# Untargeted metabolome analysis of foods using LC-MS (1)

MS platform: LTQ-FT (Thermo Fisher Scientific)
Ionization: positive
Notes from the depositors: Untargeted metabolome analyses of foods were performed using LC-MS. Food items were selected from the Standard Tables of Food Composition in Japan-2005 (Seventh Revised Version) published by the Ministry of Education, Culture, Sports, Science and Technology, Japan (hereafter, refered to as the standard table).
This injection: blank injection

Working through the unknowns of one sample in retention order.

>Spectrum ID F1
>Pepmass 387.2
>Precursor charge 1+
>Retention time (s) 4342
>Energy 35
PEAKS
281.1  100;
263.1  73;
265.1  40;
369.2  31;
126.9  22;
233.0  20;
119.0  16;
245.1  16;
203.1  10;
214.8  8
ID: Ion formula probably C22H27O6+. This spectrum alone may not be enough to confirm it.

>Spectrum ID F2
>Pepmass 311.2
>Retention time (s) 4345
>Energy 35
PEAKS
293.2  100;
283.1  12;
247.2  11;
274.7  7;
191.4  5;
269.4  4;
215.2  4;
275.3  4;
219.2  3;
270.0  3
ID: Ion formula probably C18H31O4+. This spectrum alone may not be enough to confirm it.

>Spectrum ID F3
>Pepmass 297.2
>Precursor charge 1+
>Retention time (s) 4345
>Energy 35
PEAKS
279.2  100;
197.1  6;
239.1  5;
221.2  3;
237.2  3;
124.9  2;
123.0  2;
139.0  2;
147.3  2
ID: Ion formula probably C18H33O3+. A better scan would help confirm this.

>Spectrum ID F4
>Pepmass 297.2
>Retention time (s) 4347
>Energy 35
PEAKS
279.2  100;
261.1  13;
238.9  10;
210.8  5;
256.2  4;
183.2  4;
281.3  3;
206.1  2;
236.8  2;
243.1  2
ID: Ion formula probably C18H33O3+. A better scan would help confirm this.

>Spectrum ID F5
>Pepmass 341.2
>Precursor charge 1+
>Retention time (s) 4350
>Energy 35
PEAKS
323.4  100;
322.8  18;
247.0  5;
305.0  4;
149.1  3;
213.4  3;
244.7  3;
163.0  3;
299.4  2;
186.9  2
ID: Ion formula probably C23H33O2+. This spectrum alone may not be enough to confirm it.

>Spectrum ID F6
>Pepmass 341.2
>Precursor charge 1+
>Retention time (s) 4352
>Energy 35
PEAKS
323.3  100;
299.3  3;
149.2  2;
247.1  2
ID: Ion formula probably C23H33O2+. This spectrum alone may not be enough to confirm it.

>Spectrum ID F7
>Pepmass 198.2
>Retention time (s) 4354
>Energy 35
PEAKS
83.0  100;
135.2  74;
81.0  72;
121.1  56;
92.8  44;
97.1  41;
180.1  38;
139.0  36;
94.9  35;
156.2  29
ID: Ion formula probably C12H24NO+. This spectrum alone may not be enough to confirm it.

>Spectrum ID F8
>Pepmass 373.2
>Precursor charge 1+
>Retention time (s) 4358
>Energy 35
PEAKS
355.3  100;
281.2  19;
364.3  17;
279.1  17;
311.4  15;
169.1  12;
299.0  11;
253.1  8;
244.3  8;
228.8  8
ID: Ion formula probably C23H33O4+. This spectrum alone may not be enough to confirm it.

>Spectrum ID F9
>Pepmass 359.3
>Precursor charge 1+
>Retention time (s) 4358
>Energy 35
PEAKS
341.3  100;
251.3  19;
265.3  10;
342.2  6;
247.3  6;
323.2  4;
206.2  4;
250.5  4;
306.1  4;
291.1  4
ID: Ion formula probably C23H35O3+. This spectrum alone may not be enough to confirm it.

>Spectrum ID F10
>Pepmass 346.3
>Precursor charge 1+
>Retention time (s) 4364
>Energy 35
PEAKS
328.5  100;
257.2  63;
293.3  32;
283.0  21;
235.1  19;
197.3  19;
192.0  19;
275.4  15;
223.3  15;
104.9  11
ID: Ion formula probably C18H36NO5+. This spectrum alone may not be enough to confirm it.

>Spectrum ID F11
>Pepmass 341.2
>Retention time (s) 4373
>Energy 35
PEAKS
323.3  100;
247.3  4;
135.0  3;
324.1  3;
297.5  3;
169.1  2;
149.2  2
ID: Ion formula probably C23H33O2+. This spectrum alone may not be enough to confirm it. The spectrum may be mixed.

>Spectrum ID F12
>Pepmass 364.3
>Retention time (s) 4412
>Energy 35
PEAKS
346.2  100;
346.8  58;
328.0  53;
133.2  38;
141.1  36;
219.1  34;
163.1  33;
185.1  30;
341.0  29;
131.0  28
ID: Ion formula probably C18H38NO6+. This spectrum alone may not be enough to confirm it.

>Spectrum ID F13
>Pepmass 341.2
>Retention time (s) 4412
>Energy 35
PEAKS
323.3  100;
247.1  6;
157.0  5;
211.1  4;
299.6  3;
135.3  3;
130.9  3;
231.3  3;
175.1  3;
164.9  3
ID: Ion formula probably C23H33O2+. This spectrum alone may not be enough to confirm it.

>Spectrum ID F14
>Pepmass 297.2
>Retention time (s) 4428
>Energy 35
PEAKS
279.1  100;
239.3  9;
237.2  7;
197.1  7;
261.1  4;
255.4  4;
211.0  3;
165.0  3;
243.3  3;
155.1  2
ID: Ion formula probably C18H33O3+. This spectrum alone may not be enough to confirm it.

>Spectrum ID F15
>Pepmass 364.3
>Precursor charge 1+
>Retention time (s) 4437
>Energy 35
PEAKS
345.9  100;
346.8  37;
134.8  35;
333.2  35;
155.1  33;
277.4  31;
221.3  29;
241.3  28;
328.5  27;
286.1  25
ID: Ion formula probably C18H38NO6+. This spectrum alone may not be enough to confirm it.

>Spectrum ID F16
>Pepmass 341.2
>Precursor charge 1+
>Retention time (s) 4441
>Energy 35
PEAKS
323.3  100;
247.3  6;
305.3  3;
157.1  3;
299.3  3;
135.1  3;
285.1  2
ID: Ion formula probably C23H33O2+. This spectrum alone may not be enough to confirm it.

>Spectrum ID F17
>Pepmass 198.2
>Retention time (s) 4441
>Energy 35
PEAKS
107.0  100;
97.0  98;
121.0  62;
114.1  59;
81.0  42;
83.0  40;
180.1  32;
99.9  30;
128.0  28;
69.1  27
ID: Ion formula probably C12H24NO+. This spectrum alone may not be enough to confirm it.

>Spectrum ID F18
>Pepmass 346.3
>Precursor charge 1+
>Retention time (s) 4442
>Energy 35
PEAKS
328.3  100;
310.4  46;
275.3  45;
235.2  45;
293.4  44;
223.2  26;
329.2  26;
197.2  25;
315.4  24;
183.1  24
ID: Ion formula probably C18H36NO5+. This spectrum alone may not be enough to confirm it.

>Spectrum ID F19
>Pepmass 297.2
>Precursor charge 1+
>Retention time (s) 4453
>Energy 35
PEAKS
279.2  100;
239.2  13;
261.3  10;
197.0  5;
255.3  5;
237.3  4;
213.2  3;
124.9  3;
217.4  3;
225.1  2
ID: Ion formula probably C18H33O3+. A better scan would help confirm this.

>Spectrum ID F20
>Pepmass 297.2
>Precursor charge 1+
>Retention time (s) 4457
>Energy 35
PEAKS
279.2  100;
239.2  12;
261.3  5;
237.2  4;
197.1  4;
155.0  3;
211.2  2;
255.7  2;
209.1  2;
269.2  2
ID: Ion formula probably C18H33O3+. This spectrum alone may not be enough to confirm it.

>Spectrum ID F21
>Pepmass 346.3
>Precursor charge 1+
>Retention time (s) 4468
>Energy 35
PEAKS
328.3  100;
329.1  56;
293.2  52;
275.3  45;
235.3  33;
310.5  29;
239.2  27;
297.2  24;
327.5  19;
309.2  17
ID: Ion formula probably C18H36NO5+. This spectrum alone may not be enough to confirm it.

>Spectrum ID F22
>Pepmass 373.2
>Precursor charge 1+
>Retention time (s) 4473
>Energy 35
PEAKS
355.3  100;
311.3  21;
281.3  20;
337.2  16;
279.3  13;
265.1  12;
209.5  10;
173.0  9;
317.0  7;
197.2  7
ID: Ion formula probably C23H33O4+. This spectrum alone may not be enough to confirm it.

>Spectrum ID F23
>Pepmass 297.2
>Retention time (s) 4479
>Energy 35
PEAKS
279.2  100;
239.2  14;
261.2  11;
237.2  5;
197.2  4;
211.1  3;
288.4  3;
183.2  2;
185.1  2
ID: Ion formula probably C18H33O3+. A better scan would help confirm this.

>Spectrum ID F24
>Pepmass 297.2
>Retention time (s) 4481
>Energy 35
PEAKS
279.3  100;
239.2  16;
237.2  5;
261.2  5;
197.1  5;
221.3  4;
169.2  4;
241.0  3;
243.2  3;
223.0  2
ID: Ion formula probably C18H33O3+. A better scan would help confirm this.

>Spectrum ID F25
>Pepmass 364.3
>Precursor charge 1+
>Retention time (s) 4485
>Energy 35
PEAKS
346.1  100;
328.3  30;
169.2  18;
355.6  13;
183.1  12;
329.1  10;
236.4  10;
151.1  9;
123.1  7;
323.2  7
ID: Ion formula probably C18H38NO6+. This spectrum alone may not be enough to confirm it.

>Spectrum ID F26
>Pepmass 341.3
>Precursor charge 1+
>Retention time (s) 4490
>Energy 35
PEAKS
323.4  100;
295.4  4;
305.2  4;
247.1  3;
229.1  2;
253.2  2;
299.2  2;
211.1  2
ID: Ion formula probably C23H33O2+. This spectrum alone may not be enough to confirm it.

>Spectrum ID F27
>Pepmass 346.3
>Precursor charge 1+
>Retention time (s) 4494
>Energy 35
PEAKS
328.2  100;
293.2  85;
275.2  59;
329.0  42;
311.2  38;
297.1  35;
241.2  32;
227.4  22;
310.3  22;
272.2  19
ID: Ion formula probably C18H36NO5+. This spectrum alone may not be enough to confirm it.

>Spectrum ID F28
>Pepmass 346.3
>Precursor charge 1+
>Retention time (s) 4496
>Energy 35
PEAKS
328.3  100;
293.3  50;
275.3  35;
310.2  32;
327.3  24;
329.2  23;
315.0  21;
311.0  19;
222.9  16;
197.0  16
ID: Ion formula probably C18H36NO5+. This spectrum alone may not be enough to confirm it.

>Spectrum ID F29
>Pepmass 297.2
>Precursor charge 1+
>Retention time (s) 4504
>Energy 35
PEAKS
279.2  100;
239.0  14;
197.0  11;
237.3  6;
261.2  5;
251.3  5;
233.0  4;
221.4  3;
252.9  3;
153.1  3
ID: Ion formula probably C18H33O3+. A better scan would help confirm this.

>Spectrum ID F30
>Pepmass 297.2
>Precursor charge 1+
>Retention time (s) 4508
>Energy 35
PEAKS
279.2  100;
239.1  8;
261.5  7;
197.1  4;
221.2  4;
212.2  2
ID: Ion formula probably C18H33O3+. A better scan would help confirm this.
